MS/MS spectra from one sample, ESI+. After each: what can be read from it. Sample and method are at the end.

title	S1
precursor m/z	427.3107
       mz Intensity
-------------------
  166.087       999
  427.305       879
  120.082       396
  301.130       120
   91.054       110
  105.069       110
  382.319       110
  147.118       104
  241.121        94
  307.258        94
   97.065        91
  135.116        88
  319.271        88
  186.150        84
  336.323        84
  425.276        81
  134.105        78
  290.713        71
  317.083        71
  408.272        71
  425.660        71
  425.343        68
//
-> Small ions: 135.116 C10H15+, 97.065 C6H9O+, 91.054 C7H7+. Retention time: 7.3 min.

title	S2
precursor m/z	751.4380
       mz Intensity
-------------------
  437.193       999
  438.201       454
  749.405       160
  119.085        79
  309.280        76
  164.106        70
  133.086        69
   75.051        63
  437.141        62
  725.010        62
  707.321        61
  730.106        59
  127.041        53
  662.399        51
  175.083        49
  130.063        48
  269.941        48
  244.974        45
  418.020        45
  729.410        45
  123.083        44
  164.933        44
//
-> Small ions: 119.085 C9H11+. Retention time: 5.2 min.

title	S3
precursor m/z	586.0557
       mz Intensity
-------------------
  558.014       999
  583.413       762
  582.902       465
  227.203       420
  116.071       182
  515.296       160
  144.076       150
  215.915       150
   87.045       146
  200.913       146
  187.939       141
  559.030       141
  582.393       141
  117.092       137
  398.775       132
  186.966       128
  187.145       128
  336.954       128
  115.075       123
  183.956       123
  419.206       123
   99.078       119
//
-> Small ions: 144.076 C5H10N3O2+, 116.071 C5H10NO2+, 87.045 C4H7O2+. Retention time: 8.6 min.

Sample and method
Organism or sample type: Homo sapiens
MS platform: maXis impact HD
Extract: 90% ethanol-water
Method: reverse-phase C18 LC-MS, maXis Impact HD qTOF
Material: stool (fecal swab)
Study: American Gut Phase 1 - Metabolomics
